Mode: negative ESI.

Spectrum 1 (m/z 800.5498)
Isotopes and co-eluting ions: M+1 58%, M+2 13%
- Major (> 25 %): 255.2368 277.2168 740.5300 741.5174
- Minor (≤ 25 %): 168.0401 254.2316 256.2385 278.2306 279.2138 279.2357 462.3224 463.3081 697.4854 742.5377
Ion C43H79NO10P-, likely [M+HCOO]- of C42H78NO8P; structure open. Elutes at 239 s. Collision energy 20.

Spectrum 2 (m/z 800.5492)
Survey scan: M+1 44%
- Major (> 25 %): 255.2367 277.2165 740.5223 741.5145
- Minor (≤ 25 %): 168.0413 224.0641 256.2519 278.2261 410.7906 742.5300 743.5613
Tentatively the lipid PC 34:3 (C42H78NO8P, [M+HCOO]-). (p = 0.51). Elutes at 241 s. Collision energy 20.
Peak formulas, by exact mass: 168.0413 C4H11NO4P-; 277.2165 C18H29O2-; 740.5223 C41H75NO8P- loss of C2H4O2; 741.5145 C41H74O9P- loss of C2H5NO; 742.5300 C41H77NO8P- loss of C2H2O2

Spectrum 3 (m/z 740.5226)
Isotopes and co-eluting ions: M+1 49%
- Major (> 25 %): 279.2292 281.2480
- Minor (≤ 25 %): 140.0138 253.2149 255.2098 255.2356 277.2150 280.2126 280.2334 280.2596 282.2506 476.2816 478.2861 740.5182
The ion is C41H75NO8P-. Elutes at 256 s. Collision energy 20.

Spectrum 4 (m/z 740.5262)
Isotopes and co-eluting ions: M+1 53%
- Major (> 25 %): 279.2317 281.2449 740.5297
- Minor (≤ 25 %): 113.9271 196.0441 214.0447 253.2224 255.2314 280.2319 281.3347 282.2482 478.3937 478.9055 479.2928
Ion C41H75NO8P-, likely [M-H]- of C41H76NO8P; structure open. Elutes at 257 s. Collision energy 20.

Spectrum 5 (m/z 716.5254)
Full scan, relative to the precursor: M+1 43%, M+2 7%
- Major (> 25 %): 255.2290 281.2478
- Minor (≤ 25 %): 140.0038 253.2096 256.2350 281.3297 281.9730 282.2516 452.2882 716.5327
Tentatively the lipid PE 34:1 (C39H76NO8P, [M-H]-). (p = 0.52). Elutes at 266 s. Collision energy 20.
Peak formulas, by exact mass: 281.2478 C18H33O2-

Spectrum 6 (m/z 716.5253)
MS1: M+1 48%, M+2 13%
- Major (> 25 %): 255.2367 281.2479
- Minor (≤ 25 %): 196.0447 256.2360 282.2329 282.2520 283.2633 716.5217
Tentatively the lipid PE 34:1 (C39H76NO8P, [M-H]-). (p = 0.53). Elutes at 268 s. Collision energy 20.
Peak formulas, by exact mass: 281.2479 C18H33O2-; 716.5217 C39H75NO8P- precursor

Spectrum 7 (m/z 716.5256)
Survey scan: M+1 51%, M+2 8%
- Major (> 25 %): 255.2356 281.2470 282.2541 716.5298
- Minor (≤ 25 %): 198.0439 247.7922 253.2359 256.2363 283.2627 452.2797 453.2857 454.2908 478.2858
Tentatively the lipid PE 34:1 (C39H76NO8P, [M-H]-). (p = 0.52). Elutes at 271 s. Collision energy 20.
Peak formulas, by exact mass: 281.2470 C18H33O2-; 283.2627 C18H35O2-; 716.5298 C39H75NO8P- precursor

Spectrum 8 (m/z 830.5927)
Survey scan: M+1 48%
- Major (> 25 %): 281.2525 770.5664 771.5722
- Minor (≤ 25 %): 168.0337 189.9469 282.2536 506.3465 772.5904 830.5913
Ion C45H85NO10P-, likely [M+HCOO]- of C44H84NO8P; structure open. Class: Glycerophospholipids. (p = 0.93). Elutes at 276 s. Collision energy 20.
Peak formulas, by exact mass: 506.3465 C29H48NO6-; 770.5664 C43H81NO8P- loss of C2H4O2; 830.5913 C45H85NO10P- precursor

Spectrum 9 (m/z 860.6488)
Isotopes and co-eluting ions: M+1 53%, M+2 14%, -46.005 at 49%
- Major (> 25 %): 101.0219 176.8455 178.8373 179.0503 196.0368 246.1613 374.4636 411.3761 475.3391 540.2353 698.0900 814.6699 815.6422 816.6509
The ion is C47H90NO12-. A better scan would help confirm this. Much of the strong signal is not assigned to this ion. Elutes at 289 s. Collision energy 20.

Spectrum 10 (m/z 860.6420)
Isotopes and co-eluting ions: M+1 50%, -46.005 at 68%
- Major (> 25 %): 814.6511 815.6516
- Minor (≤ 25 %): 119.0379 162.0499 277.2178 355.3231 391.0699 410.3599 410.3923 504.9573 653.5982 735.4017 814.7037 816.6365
The ion is C47H90NO12-. Elutes at 289 s. Collision energy 20.

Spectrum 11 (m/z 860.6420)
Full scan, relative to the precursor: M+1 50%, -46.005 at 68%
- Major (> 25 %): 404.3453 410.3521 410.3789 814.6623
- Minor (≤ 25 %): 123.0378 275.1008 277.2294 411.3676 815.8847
The ion is C47H90NO12-. Class: Sphingolipids. A better scan would help confirm this. (p = 0.98). Elutes at 289 s. Collision energy 20.
Peak formulas, by exact mass: 410.3789 C29H48N-

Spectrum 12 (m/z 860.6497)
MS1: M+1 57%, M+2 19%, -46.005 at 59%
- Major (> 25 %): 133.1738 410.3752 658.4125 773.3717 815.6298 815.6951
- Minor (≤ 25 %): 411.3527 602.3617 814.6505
Tentative composition C47H90NO12-. A better scan would help confirm this. Much of the strong signal is not assigned to this ion. Elutes at 290 s. Collision energy 20.

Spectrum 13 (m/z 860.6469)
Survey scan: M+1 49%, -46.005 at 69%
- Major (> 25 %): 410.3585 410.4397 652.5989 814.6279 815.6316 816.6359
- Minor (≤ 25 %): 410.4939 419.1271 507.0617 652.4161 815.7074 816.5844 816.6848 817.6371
Tentative composition C47H90NO12-. (p = 0.87). Elutes at 290 s. Collision energy 20.
Peak formulas, by exact mass: 410.4397 C27H56NO-; 652.5989 C44H78NO2-; 815.6316 C46H87O11- loss of CH3NO; 816.5844 C44H82NO12- loss of C3H8; 817.6371 C46H89O11- loss of HNCO

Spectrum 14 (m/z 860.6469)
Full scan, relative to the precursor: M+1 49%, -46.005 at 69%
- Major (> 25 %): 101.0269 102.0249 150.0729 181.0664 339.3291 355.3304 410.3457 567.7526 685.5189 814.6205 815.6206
The ion is C47H90NO12-. A better scan would help confirm this. (p = 0.94). Elutes at 290 s. Collision energy 20.
Peak formulas, by exact mass: 181.0664 C13H9O-; 339.3291 C22H43O2-; 410.3457 C28H44NO-; 685.5189 C39H73O9-; 815.6206 C46H87O11- loss of CH3NO

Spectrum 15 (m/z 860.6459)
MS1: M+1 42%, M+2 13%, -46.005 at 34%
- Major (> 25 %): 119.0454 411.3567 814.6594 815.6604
Tentative composition C47H90NO12-. A better scan would help confirm this. Much of the strong signal is not assigned to this ion. Elutes at 291 s. Collision energy 20.

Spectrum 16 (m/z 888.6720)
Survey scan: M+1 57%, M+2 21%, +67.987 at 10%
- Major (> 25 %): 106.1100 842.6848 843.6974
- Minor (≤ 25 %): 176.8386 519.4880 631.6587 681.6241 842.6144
The ion is C49H94NO12-. A better scan would help confirm this. Elutes at 316 s. Collision energy 20.

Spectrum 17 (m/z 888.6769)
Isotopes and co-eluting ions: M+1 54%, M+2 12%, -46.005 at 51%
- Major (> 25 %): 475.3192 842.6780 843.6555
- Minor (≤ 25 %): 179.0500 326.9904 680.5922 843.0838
Tentative composition C49H94NO12-. (p = 0.81). Elutes at 316 s. Collision energy 20.
Peak formulas, by exact mass: 179.0500 C13H7O-; 475.3192 C32H43O3-; 842.6780 C48H92NO10- loss of CH2O2; 843.6555 C48H91O11- loss of CH3NO

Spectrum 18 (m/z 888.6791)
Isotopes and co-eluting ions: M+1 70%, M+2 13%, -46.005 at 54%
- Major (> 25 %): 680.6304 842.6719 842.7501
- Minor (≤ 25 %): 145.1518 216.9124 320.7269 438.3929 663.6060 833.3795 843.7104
Tentative composition C49H94NO12-. (p = 0.87). Elutes at 317 s. Collision energy 20.
Peak formulas, by exact mass: 438.3929 C27H52NO3-; 663.6060 C46H79O2-; 680.6304 C46H82NO2-; 842.6719 C48H92NO10- loss of CH2O2

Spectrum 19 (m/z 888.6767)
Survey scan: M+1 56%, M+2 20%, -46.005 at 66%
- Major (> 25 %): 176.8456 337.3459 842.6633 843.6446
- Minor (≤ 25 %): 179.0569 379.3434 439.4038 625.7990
Tentative composition C49H94NO12-. Class: Sphingolipids. (p = 0.78). Elutes at 317 s. Collision energy 20.
Peak formulas, by exact mass: 179.0569 C6H11O6-; 337.3459 C23H45O-; 842.6633 C48H92NO10- loss of CH2O2

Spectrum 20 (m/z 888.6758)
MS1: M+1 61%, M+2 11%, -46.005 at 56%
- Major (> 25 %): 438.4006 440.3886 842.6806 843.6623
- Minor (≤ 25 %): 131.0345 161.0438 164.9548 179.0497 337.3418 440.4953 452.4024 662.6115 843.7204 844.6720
The ion is C49H94NO12-. Elutes at 318 s. Collision energy 20.

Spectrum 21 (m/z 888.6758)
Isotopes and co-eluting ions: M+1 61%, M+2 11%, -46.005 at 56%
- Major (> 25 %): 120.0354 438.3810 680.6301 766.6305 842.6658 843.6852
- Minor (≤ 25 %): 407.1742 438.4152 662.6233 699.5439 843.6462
The ion is C49H94NO12-. A better scan would help confirm this. (p = 0.92). Elutes at 318 s. Collision energy 20.
Peak formulas, by exact mass: 662.6233 C46H80NO-; 680.6301 C46H82NO2-; 699.5439 C40H75O9-; 842.6658 C48H92NO10- loss of CH2O2

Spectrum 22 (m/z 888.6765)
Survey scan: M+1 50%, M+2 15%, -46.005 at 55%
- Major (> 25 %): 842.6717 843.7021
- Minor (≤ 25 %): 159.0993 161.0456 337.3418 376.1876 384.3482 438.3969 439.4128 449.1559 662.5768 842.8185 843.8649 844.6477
The ion is C49H94NO12-. Class: Sphingolipids. A better scan would help confirm this. (p = 0.98). Elutes at 319 s. Collision energy 20.
Peak formulas, by exact mass: 161.0456 C6H9O5-; 384.3482 C23H46NO3-; 438.3969 C27H52NO3-; 439.4128 C28H55O3-; 662.5768 C41H76NO5-; 842.6717 C48H92NO10- loss of CH2O2; 844.6477 C47H90NO11- loss of C2H4O

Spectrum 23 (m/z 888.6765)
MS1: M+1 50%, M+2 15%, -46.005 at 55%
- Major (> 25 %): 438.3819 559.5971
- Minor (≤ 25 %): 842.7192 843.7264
The ion is C49H94NO12-. A better scan would help confirm this. Elutes at 319 s. Collision energy 20.

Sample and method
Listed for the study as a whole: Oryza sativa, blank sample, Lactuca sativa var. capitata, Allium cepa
Mass spectrometer: Waters Xevo G2 Q-Tof
Run details: organism: Diospyros kaki; tissue: fruit storage parenchyma(fruit flesh)
Project: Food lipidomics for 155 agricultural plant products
